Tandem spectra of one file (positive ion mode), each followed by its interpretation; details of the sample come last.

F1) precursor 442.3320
59.052 133
87.046 36
89.057 54
89.064 109
101.096 90 = C6H13O+
103.075 45 = C5H11O2+
115.112 82 = C7H15O+
117.087 90
131.104 73
133.082 140
145.121 108 = C8H17O2+
147.106 93
159.137 97 = C9H19O2+
159.146 73
159.158 32
175.130 114
196.040 54
203.156 36
203.169 55
205.152 73
217.176 151
233.175 98 = C12H25O4+
247.186 121
311.215 68
327.197 139
327.220 69
367.267 25
407.278 26
407.308 52
425.314 999 = C21H45O8+ (NH3 lost)
Best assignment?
Tentative composition C21H48NO8+. A better scan would help confirm this. (p = 0.60). RT 0.6 min.

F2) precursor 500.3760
59.051 42
89.061 23
101.095 10
113.103 11
117.094 15
145.126 33
157.119 39
159.136 28
175.131 50
189.158 57
191.127 19 = C9H19O4+
203.162 60
233.173 21 = C12H25O4+
267.199 8
305.246 24
309.232 24
401.328 21 = C23H45O5+ (CH9NO4 lost)
415.216 14
429.344 128
447.336 11
447.352 72
465.351 22
465.368 18
483.352 363 = C24H51O9+ (NH3 lost)
483.378 23
491.848 30
498.797 8
500.379 999 = C24H54NO9+ precursor
Identity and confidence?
Tentative composition C24H54NO9+. Class: Organooxygen compounds. A better scan would help confirm this. (p = 0.89). RT 0.6 min.

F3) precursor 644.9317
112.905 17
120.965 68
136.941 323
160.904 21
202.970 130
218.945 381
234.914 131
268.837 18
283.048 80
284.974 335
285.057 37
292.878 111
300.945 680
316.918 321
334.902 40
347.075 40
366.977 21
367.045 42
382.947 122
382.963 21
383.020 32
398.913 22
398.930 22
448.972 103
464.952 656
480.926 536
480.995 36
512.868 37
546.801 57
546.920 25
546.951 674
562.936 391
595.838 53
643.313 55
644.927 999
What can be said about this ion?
Likely inorganic or metal-containing ion. (p = 0.80). RT 0.5 min.

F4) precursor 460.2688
107.085 19
119.085 483 = C9H11+
129.055 16
135.080 146 = C9H11O+
147.066 16
281.140 98 = C15H21O5+
295.118 16
397.202 21
415.212 691 = C24H31O6+ (C2H7N lost)
460.269 999 = C26H38NO6+ precursor
Annotation?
Tentative composition C26H38NO6+. (p = 0.59). RT 0.6 min.

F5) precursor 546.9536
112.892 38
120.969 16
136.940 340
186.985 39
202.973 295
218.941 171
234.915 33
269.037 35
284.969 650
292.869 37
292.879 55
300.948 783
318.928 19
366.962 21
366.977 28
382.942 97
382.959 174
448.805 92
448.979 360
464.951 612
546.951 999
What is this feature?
Likely inorganic or metal-containing ion. (p = 0.80). RT 0.5 min.

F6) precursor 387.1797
77.038 22
105.070 999 = C8H9+
121.065 120 = C8H9O+
136.941 43
207.026 27
289.055 73
289.134 47
289.152 31
304.959 48
305.101 43 = C16H17O6+ (C6H10 lost)
305.151 32
324.203 44
387.178 991 = C22H27O6+ precursor
Annotation?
Tentative composition C22H27O6+. (p = 0.52). RT 0.5 min.
Ranked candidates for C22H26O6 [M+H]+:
Cc1ccc(C2OC3COC(c4ccc(C)cc4)OC3C(C(O)CO)O2)cc1 48%
something else 52%

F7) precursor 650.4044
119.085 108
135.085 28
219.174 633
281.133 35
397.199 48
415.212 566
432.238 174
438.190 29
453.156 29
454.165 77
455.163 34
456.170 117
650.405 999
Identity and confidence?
Low-mass fragments fit 119.085 C9H11+. Tentative formulas, best first: C39H56NO7+ (score 0.14, explains 71%). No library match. RT 0.6 min.

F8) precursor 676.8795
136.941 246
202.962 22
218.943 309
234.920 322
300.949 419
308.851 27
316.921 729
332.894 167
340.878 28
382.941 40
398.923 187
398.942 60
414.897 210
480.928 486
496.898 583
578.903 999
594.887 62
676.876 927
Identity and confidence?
Likely inorganic or metal-containing ion. (p = 0.80). RT 0.5 min.

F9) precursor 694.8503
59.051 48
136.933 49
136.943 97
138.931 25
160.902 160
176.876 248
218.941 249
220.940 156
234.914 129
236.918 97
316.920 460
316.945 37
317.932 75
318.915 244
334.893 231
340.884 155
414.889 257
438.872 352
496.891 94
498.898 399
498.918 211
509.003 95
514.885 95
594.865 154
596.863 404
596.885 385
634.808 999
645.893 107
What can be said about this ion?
Likely inorganic or metal-containing ion. A better scan would help confirm this. (p = 0.71). RT 0.5 min.

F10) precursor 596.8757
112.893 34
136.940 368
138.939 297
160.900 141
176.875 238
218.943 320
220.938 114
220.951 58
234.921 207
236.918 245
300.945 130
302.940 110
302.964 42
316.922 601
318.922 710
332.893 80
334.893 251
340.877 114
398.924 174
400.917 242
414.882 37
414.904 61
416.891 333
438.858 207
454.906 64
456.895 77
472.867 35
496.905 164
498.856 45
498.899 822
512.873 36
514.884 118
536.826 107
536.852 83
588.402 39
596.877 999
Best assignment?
Likely inorganic or metal-containing ion. (p = 0.80). RT 0.5 min.

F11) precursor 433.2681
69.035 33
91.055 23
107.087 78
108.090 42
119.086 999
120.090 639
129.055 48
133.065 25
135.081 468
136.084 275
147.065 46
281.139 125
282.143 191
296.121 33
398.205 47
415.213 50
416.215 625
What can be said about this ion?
Low-mass fragments fit 135.081 C9H11O+, 119.086 C9H11+, 107.087 C8H11+. No formula scored well. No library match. RT 0.7 min.

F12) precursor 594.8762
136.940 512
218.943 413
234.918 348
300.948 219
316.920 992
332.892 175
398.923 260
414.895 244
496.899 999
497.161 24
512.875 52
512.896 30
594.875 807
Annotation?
Likely inorganic or metal-containing ion. (p = 0.80). RT 0.5 min.

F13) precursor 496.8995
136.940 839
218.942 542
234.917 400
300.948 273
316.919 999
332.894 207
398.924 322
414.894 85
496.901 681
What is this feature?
Likely inorganic or metal-containing ion. (p = 0.80). RT 0.5 min.

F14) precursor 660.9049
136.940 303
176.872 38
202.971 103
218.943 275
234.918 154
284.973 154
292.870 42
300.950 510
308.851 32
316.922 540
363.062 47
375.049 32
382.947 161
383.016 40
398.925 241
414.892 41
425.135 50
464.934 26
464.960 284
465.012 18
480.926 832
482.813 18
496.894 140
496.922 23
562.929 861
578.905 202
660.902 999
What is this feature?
Likely inorganic or metal-containing ion. (p = 0.80). RT 0.5 min.

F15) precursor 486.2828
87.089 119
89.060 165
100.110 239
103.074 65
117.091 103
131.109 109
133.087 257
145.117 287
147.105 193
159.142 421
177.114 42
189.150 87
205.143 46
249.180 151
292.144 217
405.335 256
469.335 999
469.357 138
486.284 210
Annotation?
Tentative composition C28H40NO6+. This spectrum alone may not be enough to confirm it. RT 0.6 min.

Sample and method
Method: positive mode
Run type: pooled QC
Title: Metabolomics Workbench ST000695 - GNPS - Pilot metabolomics study of aromatase inhibitor associated arthralgias
